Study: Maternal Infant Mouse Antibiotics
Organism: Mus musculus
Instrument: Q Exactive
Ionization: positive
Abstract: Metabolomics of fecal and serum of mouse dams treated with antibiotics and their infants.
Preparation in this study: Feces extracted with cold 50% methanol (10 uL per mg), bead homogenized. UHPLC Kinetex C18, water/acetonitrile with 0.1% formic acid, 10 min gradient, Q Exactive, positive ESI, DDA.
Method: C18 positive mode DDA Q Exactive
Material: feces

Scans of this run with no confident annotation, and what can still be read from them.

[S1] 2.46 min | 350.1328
72.0811/66[C4H10N+] 86.0966/70[C5H12N+] 95.0857/42[C7H11+] 120.0809/100[C8H10N+] 123.0441/45[C7H7O2+] 128.1184/86[C6H14N3+] 129.1024/44[C6H13N2O+] 146.0966/157[C10H12N+] 149.0600/124[C9H9O2+] 175.0393/80[C10H7O3+ (loss of C4H14N3NaO3)] 187.0756/46[C12H11O2+ (loss of C2H10N3NaO4)] 192.1021/512[C11H14NO2+ (loss of C3H7N2NaO4)] 207.0654/292[C11H11O4+ (loss of C3H10N3NaO2)] 219.1493/47[C13H19N2O+ (loss of CH2NNaO5)] 237.0485/999[C8H10N2NaO5+ (loss of C6H11NO)] 238.0524/87 277.1548/49 279.1020/62 297.1126/123 305.1862/61 306.2547/57 350.1329/548[precursor]
ID: Ion C14H21N3NaO6+, likely [M+Na]+ of C14H21N3O6; structure open. Another ion of the same compound would help confirm this. Estimated probability 0.74.

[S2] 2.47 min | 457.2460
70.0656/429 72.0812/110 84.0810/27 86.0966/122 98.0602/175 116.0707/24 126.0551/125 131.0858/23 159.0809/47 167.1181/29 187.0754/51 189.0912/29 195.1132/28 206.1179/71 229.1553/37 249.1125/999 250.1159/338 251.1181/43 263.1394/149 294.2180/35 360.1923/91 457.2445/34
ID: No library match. No confident formula. Small ions: 126.0551 C6H8NO2+, 98.0602 C5H8NO+, 86.0966 C5H12N+, 72.0812 C4H10N+, 70.0656 C4H8N+.

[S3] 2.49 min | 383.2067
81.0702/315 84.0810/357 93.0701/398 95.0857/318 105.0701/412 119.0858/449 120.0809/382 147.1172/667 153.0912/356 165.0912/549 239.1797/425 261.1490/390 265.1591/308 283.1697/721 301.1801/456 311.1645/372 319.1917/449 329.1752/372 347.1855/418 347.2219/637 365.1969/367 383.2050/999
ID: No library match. No confident formula. Losses from the precursor: H2O to 365.1969, 2 H2O to 347.1855, 3 H2O to 329.1752, CH2O2 + H2O to 319.1917. Small ions: 153.0912 C9H13O2+, 147.1172 C11H15+, 120.0809 C8H10N+, 119.0858 C9H11+, 105.0701 C8H9+, 95.0857 C7H11+, 93.0701 C7H9+, 84.0810 C5H10N+, 81.0702 C6H9+.
